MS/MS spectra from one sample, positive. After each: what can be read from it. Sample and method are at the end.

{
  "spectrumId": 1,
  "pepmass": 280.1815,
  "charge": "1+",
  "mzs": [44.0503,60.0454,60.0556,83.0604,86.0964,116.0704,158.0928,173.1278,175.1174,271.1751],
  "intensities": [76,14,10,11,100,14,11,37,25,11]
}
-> Small ions: 173.1278 C8H17N2O2+, 86.0964 C5H12N+, 83.0604 C4H7N2+. Possible markers: 86.0964 (leucine or isoleucine immonium).

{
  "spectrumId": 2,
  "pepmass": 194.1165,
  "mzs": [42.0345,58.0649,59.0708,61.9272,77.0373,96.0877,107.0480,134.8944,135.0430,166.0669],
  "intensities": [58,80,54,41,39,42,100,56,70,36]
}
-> Mass differences fit C3H9N to 135.0430. Small ions: 58.0649 C3H8N+.

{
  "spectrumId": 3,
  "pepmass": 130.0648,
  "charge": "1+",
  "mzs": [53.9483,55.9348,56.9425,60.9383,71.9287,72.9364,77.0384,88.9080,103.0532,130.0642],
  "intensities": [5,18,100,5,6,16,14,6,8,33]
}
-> Tentative composition C9H8N+. The call may need more than this one scan. Some main peaks are unassigned, so the spectrum may be mixed.

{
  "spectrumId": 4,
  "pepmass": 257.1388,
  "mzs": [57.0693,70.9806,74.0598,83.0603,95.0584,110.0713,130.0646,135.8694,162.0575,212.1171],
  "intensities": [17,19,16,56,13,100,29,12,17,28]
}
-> Mass differences fit CH3NO to 212.1171. Small ions: 130.0646 C9H8N+, 110.0713 C5H8N3+, 83.0603 C4H7N2+, 74.0598 C3H8NO+. Possible markers: 130.0646 (indole methylene), 110.0713 (histidine immonium).

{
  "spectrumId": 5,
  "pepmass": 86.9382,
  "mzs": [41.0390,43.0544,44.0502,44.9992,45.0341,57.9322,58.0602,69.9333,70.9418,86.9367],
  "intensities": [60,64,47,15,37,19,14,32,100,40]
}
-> No annotation.

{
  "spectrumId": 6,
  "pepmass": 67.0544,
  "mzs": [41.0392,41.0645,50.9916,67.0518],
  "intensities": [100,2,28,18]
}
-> Tentative composition C5H7+. May be an in-source fragment. Estimated probability 0.85.
Assigned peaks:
  41.0392 = C3H5+

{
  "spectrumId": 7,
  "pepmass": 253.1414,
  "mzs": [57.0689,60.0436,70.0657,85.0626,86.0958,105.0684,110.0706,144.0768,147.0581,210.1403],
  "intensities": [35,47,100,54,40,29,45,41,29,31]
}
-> Small ions: 144.0768 C5H10N3O2+.

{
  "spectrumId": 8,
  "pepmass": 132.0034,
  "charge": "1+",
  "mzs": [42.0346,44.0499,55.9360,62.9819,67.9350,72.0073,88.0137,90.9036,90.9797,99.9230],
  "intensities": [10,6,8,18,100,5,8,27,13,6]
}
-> Reads as inorganic or metal-containing ion. Estimated probability 0.80.

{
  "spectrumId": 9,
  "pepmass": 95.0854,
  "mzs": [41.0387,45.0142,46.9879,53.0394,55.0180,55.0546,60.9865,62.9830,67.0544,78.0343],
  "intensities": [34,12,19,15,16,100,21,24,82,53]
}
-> Tentative composition C7H11+. The call may need more than this one scan. Estimated probability 0.82.
Assigned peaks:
  67.0544 = C5H7+
  55.0546 = C4H7+
  53.0394 = C4H5+
  41.0387 = C3H5+

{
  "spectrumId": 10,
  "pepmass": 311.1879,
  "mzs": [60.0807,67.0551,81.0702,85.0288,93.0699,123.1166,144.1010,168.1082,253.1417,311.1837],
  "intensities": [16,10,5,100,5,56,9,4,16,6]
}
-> Small ions: 123.1166 C9H15+, 93.0699 C7H9+, 81.0702 C6H9+, 60.0807 C3H10N+.

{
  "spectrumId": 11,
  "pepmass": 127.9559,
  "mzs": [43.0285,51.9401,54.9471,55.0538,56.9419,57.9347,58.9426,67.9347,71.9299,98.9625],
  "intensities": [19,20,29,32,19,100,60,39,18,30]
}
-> Reads as inorganic or metal-containing ion. Estimated probability 0.65.

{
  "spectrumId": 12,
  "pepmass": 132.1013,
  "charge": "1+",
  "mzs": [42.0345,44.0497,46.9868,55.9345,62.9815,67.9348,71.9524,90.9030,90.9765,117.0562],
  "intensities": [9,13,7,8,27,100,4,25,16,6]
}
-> Tentative composition C6H14NO2+. The call may need more than this one scan. Some main peaks are unassigned, so the spectrum may be mixed.

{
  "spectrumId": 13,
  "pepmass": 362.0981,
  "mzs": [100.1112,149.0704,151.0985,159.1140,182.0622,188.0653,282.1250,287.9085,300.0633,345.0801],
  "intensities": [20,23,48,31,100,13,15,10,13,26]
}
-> Small ions: 149.0704 C8H9N2O+.

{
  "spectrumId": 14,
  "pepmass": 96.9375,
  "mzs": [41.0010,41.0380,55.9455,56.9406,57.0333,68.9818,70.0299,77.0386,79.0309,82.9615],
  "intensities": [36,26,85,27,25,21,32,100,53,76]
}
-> Not annotated.

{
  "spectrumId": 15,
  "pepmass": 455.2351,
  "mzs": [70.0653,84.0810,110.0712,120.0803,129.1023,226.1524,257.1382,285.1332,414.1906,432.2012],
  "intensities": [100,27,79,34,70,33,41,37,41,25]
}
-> Small ions: 129.1023 C6H13N2O+, 120.0803 C8H10N+, 110.0712 C5H8N3+, 84.0810 C5H10N+, 70.0653 C4H8N+. Possible markers: 120.0803 (phenylalanine immonium), 110.0712 (histidine immonium), 84.0810 (lysine or pipecolate immonium).

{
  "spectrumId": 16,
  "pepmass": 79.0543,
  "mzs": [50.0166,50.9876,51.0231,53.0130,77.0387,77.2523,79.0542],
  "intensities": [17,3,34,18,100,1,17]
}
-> The ion is C6H7+.

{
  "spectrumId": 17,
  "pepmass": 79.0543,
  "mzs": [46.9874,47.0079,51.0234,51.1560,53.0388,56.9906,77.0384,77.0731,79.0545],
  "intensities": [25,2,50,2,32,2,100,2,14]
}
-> Tentative composition C6H7+.

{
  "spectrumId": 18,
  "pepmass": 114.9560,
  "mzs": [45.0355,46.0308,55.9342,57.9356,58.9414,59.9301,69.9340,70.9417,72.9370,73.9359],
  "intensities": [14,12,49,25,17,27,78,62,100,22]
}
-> Reads as inorganic or metal-containing ion. Estimated probability 0.80.

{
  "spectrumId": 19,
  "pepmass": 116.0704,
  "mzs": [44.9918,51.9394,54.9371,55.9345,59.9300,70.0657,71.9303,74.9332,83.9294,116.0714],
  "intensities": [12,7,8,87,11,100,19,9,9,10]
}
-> [M+H]+ of C5H9NO2, probably Proline, O=C(O)C1CCCN1. Some main peaks are unassigned, so the spectrum may be mixed.

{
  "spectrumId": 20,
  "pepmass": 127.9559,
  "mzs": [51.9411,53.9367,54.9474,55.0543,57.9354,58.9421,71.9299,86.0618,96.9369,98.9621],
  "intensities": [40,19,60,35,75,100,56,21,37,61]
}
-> Reads as inorganic or metal-containing ion. Estimated probability 0.80.

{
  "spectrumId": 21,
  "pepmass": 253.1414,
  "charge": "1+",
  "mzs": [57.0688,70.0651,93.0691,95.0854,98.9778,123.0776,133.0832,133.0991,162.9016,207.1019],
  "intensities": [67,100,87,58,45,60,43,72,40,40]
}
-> Small ions: 95.0854 C7H11+, 70.0651 C4H8N+. Possible markers: 70.0651 (proline immonium).

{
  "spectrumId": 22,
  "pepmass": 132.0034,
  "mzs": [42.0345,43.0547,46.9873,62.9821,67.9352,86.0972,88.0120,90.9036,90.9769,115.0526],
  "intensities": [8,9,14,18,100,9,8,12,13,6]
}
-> Reads as inorganic or metal-containing ion. Estimated probability 0.80.

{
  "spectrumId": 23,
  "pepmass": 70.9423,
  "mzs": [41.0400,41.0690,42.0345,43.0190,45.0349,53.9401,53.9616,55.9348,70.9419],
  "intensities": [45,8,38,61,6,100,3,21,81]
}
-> Reads as inorganic or metal-containing ion. Estimated probability 0.80.

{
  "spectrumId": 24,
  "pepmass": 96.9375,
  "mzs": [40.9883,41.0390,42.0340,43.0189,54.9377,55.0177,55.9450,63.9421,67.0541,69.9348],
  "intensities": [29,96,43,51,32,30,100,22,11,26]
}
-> Unknown.

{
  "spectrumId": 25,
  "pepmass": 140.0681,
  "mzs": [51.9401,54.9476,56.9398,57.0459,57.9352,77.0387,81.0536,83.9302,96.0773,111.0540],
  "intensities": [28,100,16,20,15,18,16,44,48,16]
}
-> Tentative composition C5H11NNaO2+. The call may need more than this one scan. Some main peaks are unassigned, so the spectrum may be mixed.

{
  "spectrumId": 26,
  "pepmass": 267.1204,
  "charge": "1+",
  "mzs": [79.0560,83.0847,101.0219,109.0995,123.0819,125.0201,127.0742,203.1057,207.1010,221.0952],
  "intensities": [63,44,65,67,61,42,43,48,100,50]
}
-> Tentative composition C12H20NaO5+.

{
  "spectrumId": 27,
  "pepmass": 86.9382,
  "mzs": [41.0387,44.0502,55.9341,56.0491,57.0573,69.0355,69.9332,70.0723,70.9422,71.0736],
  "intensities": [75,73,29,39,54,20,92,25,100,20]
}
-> Unknown.

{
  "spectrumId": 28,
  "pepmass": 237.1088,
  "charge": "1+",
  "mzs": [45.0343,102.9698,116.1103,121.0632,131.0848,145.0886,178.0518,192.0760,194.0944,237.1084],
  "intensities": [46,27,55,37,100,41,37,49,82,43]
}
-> No annotation.

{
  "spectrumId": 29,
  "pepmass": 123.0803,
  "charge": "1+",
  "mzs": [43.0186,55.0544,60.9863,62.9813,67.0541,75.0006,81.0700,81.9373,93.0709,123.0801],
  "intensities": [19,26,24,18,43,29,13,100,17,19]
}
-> Tentative composition C8H11O+. The call may need more than this one scan. Some main peaks are unassigned, so the spectrum may be mixed.

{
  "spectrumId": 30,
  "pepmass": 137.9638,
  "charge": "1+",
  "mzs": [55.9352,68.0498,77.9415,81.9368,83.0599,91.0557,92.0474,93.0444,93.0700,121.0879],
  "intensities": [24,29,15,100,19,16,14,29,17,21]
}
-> Mass differences fit C2H4O2 to 77.9415.

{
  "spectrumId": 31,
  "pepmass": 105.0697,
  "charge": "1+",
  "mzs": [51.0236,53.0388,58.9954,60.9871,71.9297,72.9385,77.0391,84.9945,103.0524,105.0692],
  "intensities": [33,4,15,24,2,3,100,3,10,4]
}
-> Tentative composition C8H9+. The call may need more than this one scan. Estimated probability 0.81.
Assigned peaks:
  105.0692 = C8H9+ (precursor)
  77.0391 = C6H5+
  51.0236 = C4H3+

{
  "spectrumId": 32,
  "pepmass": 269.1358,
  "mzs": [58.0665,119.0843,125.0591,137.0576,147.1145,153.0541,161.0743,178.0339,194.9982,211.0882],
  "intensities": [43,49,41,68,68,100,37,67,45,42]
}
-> Small ions: 153.0541 C8H9O3+, 125.0591 C7H9O2+.

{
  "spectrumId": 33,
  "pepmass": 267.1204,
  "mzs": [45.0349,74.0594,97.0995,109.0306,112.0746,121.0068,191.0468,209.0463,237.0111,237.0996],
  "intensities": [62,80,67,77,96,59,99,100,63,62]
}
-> No confident match or formula.

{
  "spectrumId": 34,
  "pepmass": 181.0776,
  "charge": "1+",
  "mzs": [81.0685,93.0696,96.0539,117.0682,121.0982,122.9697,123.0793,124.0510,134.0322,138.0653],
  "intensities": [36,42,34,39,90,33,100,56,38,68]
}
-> Small ions: 93.0696 C7H9+.

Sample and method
Species: Homo sapiens
MS platform: 6545 Q-TOF LC/MS
Project: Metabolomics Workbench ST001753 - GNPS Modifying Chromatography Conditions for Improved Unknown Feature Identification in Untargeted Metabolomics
